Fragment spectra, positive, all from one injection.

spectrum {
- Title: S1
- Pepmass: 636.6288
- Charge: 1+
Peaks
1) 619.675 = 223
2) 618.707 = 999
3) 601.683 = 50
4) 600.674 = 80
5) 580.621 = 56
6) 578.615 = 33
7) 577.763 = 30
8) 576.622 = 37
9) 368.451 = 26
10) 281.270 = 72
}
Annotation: Composition C41H82NO3+; not identified further. This scan alone may not settle the call. Eluted at 64.4 min.

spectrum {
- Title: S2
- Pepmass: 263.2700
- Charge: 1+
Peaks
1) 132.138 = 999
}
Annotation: Tentative composition C14H35N2O2+. Confidence 0.52. Eluted at 64.3 min.
Peak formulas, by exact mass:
  132.138 C7H18NO+

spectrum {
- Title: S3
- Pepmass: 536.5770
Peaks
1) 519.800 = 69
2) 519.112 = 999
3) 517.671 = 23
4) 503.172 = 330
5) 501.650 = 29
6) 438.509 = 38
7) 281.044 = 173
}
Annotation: Reads as siloxane background ion. This scan alone may not settle the call. Confidence 0.93. Eluted at 64.4 min.

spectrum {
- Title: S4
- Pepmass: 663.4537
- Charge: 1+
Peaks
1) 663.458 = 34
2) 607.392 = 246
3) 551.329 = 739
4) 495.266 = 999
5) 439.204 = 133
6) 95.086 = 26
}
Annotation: Likely Tris(2,4-di-tert-butylphenyl)phosphate, CC(C)(C)c1ccc(OP(=O)(Oc2ccc(C(C)(C)C)cc2C(C)(C)C)Oc2ccc(C(C)(C)C)cc2C(C)(C)C)c(C(C)(C)C)c1 or a close isomer (C42H63O4P, [M+H]+). Likely class: Organic phosphoric acids and derivatives. Confidence 0.75. Eluted at 64.4 min.
Chance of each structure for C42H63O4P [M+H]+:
  Tris(2,4-di-tert-butylphenyl)phosphate, CC(C)(C)c1ccc(OP(=O)(Oc2ccc(C(C)(C)C)cc2C(C)(C)C)Oc2ccc(C(C)(C)C)cc2C(C)(C)C)c(C(C)(C)C)c1: 0.40
  tris(3,5-ditert-butylphenyl) phosphate, CC(C)(C)c1cc(OP(=O)(Oc2cc(C(C)(C)C)cc(C(C)(C)C)c2)Oc2cc(C(C)(C)C)cc(C(C)(C)C)c2)cc(C(C)(C)C)c1: 0.04
  not listed: 0.56
Peak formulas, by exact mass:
  439.204 C26H32O4P+
  495.266 C30H40O4P+
  551.329 C34H48O4P+
  607.392 C38H56O4P+ loss of C4H8
  663.458 precursor

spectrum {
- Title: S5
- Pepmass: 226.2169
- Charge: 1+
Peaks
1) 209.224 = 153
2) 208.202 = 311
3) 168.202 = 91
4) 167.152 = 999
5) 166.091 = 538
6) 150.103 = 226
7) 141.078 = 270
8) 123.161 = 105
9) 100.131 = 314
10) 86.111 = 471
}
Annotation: Tentative composition C14H28NO+. This scan alone may not settle the call. Some main peaks are unassigned, so the spectrum may be mixed. Eluted at 64.4 min.

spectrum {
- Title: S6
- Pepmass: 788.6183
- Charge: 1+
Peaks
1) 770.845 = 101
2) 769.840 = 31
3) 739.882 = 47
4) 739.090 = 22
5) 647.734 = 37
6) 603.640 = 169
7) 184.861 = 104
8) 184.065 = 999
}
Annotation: Tentative composition C44H87NO8P+. This scan alone may not settle the call. Confidence 0.78. Eluted at 64.4 min.
Peak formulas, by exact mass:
  603.640 C42H83O+

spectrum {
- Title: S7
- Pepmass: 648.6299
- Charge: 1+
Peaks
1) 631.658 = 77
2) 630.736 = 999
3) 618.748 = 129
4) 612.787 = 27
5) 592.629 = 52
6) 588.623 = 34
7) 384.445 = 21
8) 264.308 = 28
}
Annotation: Tentative composition C42H82NO3+. This scan alone may not settle the call. Some main peaks are unassigned, so the spectrum may be mixed. Eluted at 64.5 min.

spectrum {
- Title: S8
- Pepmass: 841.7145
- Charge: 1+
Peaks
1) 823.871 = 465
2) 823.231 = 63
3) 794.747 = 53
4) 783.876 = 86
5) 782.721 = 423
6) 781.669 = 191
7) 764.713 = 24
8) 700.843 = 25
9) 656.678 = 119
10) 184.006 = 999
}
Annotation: Probably SM 44:2;O2, C49H97N2O6P, as [M+H]+. This scan alone may not settle the call. Confidence 0.78. Eluted at 64.5 min.

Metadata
Organism or sample type: Homo sapiens
Mass spectrometer: LTQ Orbitrap Velos
Study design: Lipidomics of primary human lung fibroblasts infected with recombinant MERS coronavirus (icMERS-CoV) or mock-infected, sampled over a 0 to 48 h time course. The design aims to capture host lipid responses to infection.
Sample: time: 24 h; method: lipidomics LC-MS/MS, HSST3 column, positive mode; treatment: mock infection (control); material: primary lung fibroblasts
Study: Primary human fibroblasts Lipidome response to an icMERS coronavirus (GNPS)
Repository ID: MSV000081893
